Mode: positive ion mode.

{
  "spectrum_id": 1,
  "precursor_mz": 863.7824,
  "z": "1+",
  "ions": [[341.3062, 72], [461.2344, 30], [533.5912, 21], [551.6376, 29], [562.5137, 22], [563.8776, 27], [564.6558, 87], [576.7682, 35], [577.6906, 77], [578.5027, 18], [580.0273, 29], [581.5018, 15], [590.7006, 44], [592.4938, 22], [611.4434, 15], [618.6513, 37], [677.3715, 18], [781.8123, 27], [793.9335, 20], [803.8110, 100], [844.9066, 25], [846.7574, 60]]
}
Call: Best ion formula, uncertain: C53H103N2O6+. Another ion of the same compound would help confirm this. It comes off at 27.8 min.

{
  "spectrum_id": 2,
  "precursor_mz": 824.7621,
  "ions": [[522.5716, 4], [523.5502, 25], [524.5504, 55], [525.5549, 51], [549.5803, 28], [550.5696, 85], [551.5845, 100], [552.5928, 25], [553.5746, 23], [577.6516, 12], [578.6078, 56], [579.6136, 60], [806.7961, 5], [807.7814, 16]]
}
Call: Best ion formula, uncertain: C51H100NO6+. The selected precursor is its M+2 isotope peak. It comes off at 27.8 min.

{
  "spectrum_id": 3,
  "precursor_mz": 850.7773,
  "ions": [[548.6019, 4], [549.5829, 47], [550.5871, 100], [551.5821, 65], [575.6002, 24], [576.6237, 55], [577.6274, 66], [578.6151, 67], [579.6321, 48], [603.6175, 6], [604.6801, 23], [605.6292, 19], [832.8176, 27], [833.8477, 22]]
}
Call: Best ion formula, uncertain: C53H102NO6+. The selected precursor is its M+2 isotope peak. It comes off at 27.8 min.

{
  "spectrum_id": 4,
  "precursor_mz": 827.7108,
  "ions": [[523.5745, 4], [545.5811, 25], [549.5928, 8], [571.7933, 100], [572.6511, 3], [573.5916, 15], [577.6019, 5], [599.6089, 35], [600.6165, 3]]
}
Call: Ion formula C51H96NaO6+; adduct and structure open. This scan alone may not settle the call. It comes off at 27.8 min.

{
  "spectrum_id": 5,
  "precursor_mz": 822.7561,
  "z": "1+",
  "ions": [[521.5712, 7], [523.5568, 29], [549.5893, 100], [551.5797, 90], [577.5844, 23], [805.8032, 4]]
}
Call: Best ion formula, uncertain: C51H100NO6+. This scan alone may not settle the call. It comes off at 27.9 min.

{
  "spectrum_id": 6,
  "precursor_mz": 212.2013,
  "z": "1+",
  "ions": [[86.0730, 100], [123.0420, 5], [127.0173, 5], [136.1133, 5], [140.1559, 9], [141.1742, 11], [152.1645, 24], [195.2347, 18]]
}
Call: Best ion formula, uncertain: C13H26NO+. It comes off at 27.9 min.

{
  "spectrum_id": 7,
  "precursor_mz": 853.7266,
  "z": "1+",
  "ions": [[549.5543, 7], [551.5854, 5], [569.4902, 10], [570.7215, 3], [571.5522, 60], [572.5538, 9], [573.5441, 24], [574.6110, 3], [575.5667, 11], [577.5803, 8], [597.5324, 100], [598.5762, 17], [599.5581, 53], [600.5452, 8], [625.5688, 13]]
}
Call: Ion formula C53H98NaO6+; adduct and structure open. This scan alone may not settle the call. Some main peaks are unassigned, so the spectrum may be mixed. It comes off at 28.0 min.

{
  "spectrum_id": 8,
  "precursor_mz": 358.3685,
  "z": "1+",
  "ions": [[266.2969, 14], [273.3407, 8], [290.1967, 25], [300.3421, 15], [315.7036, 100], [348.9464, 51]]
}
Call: Best ion formula, uncertain: C22H48NO2+. Some main peaks are unassigned, so the spectrum may be mixed. It comes off at 28.0 min.

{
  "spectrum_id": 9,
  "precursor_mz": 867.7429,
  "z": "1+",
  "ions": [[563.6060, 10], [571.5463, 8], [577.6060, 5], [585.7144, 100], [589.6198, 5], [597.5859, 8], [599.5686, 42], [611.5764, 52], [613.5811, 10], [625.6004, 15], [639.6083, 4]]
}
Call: Ion formula C54H100NaO6+; adduct and structure open. This scan alone may not settle the call. It comes off at 28.0 min.

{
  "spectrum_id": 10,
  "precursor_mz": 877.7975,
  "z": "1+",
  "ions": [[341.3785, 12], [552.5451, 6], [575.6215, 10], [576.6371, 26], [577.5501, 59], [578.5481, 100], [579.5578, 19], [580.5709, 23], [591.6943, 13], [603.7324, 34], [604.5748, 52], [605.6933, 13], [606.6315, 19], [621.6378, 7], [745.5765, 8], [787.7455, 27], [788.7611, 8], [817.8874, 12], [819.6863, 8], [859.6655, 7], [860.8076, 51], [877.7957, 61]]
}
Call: Best ion formula, uncertain: C54H105N2O6+. This scan alone may not settle the call. It comes off at 28.1 min.

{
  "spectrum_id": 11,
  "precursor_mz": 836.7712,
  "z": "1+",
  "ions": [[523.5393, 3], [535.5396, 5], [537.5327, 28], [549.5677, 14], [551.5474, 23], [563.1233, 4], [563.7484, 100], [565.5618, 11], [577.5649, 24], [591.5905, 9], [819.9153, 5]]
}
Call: Best ion formula, uncertain: C52H102NO6+. This scan alone may not settle the call. It comes off at 28.1 min.

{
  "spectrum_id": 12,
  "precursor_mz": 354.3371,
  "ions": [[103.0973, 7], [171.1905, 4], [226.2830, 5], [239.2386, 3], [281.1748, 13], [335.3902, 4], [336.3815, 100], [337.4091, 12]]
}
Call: Best ion formula, uncertain: C22H44NO2+. Some main peaks are unassigned, so the spectrum may be mixed. It comes off at 28.2 min.

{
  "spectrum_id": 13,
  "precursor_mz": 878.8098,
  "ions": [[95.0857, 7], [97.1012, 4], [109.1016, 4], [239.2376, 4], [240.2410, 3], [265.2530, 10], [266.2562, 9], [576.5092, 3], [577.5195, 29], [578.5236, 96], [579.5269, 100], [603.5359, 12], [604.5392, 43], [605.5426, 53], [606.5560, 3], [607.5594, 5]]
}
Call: Best ion formula, uncertain: C55H106NO6+. The selected precursor is its M+2 isotope peak. It comes off at 28.2 min.

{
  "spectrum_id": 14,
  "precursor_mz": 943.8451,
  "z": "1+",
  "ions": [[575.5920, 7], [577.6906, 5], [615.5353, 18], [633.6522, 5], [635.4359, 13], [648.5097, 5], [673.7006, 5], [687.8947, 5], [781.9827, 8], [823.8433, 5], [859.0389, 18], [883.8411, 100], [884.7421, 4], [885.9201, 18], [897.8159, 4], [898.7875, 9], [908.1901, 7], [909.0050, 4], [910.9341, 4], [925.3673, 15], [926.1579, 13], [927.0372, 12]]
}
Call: Best ion formula, uncertain: C59H111N2O6+. Another ion of the same compound would help confirm this. It comes off at 28.2 min.

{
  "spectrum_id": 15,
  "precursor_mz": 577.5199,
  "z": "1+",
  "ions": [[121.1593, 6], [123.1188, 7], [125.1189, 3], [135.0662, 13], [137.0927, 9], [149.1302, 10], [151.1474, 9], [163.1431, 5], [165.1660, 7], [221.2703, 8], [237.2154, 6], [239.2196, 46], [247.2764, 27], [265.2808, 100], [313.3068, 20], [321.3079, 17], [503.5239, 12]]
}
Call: Best ion formula, uncertain: C37H69O4+. Some main peaks are unassigned, so the spectrum may be mixed. It comes off at 28.3 min.

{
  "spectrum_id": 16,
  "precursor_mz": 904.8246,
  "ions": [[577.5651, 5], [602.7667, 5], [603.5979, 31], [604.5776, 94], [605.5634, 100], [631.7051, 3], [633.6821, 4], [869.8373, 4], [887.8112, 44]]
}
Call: Best ion formula, uncertain: C57H108NO6+. The selected precursor is its M+2 isotope peak. It comes off at 28.3 min.

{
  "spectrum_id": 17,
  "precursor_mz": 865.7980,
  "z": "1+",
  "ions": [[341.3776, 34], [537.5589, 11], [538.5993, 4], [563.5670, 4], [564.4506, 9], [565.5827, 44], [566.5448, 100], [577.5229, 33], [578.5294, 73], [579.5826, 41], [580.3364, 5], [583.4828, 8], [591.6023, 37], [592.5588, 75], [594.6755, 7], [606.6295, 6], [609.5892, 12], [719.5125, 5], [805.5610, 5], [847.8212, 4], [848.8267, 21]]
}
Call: Best ion formula, uncertain: C53H105N2O6+. This scan alone may not settle the call. It comes off at 28.3 min.

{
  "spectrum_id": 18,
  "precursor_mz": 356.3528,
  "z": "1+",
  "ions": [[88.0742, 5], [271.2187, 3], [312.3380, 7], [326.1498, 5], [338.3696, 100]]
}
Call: Ion formula C22H46NO2+; adduct and structure open. Some main peaks are unassigned, so the spectrum may be mixed. It comes off at 28.3 min.

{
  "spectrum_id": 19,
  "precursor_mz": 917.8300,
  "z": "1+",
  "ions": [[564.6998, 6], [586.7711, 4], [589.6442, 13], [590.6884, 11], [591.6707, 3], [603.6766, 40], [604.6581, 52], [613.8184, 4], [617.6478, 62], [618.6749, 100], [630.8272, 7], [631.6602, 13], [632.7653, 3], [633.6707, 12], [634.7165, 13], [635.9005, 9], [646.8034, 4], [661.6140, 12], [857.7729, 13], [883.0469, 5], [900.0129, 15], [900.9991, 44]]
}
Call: Best ion formula, uncertain: C57H109N2O6+. Another ion of the same compound would help confirm this. It comes off at 28.4 min.

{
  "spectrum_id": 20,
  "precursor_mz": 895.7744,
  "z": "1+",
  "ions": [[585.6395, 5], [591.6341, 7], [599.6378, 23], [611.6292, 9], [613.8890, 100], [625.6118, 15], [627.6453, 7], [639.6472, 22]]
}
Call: Ion formula C56H104NaO6+; adduct and structure open. This scan alone may not settle the call. It comes off at 28.4 min.

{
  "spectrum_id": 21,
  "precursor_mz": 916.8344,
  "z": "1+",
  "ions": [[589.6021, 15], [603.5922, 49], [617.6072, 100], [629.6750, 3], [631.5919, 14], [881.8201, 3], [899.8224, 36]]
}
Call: Best ion formula, uncertain: C58H110NO6+. It comes off at 28.5 min.

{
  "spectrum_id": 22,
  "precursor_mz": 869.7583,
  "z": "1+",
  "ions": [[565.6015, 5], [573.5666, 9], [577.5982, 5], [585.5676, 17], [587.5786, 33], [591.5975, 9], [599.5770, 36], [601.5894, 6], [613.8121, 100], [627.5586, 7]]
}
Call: Best ion formula, uncertain: C56H101O6+. This scan alone may not settle the call. It comes off at 28.5 min.

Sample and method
Organism or sample type: Homo sapiens
MS platform: LTQ Orbitrap Velos
Study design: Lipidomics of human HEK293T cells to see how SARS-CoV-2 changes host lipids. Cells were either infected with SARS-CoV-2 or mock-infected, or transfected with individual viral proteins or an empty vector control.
Treatment: viral protein orf8 plasmid
Material: cells
Time: 48 h
Strain: HEK293T
Study: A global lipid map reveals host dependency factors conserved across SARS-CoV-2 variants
